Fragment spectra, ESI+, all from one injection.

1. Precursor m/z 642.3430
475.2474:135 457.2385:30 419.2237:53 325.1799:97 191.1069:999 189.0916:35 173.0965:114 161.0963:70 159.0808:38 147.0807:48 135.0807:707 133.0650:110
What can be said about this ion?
Tentatively CC(C)(c1ccc(OCC(O)COc2ccc(C(C)(C)c3ccc(OCC4CO4)cc3)cc2)cc1)c1ccc(OCC2CO2)cc1 (C39H44O7, [M+NH4]+). Likely class: Benzene and substituted derivatives. (p = 0.70). RT = 501 s.
Fragment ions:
  133.0650 C9H9O+
  135.0807 C9H11O+
  147.0807 C10H11O+
  161.0963 C11H13O+
  173.0965 C12H13O+
  191.1069 C12H15O2+
  325.1799 C21H25O3+
  419.2237 C27H31O4+
  475.2474 C30H35O5+ loss of C9H13NO2
Structure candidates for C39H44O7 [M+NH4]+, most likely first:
  CC(C)(c1ccc(OCC(O)COc2ccc(C(C)(C)c3ccc(OCC4CO4)cc3)cc2)cc1)c1ccc(OCC2CO2)cc1, p=0.70
  none of these, p=0.30

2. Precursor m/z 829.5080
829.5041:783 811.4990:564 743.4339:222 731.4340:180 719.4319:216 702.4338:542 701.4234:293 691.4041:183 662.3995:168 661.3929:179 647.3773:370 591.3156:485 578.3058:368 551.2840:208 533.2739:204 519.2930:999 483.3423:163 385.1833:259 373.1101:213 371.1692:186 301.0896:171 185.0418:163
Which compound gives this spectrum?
Ion formula probably C45H74NaO12+. This scan alone may not settle the call. (p = 0.83). RT = 502 s.
Fragment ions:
  185.0418 C6H10NaO5+
  301.0896 C11H18NaO8+
  373.1101 C14H22NaO10+
  385.1833 C17H30NaO8+
  578.3058 C29H47NaO10+•
  662.3995 C35H59NaO10+•
  719.4319 C38H64NaO11+ loss of C7H10O
  811.4990 C45H72NaO11+ loss of H2O
  829.5041 C45H74NaO12+ (precursor)

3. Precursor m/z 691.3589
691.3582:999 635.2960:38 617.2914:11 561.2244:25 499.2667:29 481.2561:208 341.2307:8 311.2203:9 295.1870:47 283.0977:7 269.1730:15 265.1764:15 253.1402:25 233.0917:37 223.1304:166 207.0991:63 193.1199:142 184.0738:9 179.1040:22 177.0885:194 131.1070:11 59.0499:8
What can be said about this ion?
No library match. Formula: undetermined. Losses from the precursor: C4H8 to 635.2960. Low-mass fragments fit 131.1070 C7H15O2+. RT = 501 s

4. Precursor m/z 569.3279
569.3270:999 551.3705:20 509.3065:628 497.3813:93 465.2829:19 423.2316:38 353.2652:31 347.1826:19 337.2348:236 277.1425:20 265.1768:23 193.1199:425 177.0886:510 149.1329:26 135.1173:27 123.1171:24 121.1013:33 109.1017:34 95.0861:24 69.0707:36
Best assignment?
Ion formula probably C28H50NaO10+. The call may need more than this one scan. (p = 0.52). RT = 499 s.
Fragment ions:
  69.0707 C5H9+
  109.1017 C8H13+
  121.1013 C9H13+
  135.1173 C10H15+
  149.1329 C11H17+
  177.0886 C9H14NaO2+
  193.1199 C10H18NaO2+
  337.2348 C18H34NaO4+
  353.2652 C19H38NaO4+
  509.3065 C26H46NaO8+ loss of C2H4O2
  569.3270 C28H50NaO10+ (precursor)

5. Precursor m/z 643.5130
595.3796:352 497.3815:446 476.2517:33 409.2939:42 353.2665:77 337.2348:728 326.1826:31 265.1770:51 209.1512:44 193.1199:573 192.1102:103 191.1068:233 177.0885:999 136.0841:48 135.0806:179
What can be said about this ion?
Ion formula probably C37H71O8+. This ion alone may not settle the call. Much of the strong signal is not assigned to this ion. RT = 500 s

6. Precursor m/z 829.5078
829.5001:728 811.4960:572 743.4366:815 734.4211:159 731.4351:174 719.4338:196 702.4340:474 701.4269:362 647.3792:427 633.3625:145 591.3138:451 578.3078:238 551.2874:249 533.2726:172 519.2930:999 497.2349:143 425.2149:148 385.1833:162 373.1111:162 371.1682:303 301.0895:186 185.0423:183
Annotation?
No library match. Formula: undetermined. Losses from the precursor: H2O to 811.4960. RT = 504 s

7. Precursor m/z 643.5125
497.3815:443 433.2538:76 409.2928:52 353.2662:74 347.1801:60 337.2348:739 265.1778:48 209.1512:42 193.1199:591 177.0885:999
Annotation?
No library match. Candidate ion formulas, none certain: C35H72NaO8+ (score 0.25, explains 88%). RT = 502 s

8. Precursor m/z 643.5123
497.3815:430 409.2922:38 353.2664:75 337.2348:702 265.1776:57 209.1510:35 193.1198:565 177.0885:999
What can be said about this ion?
Ion formula probably C37H71O8+. This ion alone may not settle the call. Much of the strong signal is not assigned to this ion. RT = 503 s

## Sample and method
Organism or sample type: Juniperus communis
MS platform: Orbitrap Fusion
Setting: botanical garden, adult live plants
Material: stem
Title: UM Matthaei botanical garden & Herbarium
Tags: Plant peptides
Repository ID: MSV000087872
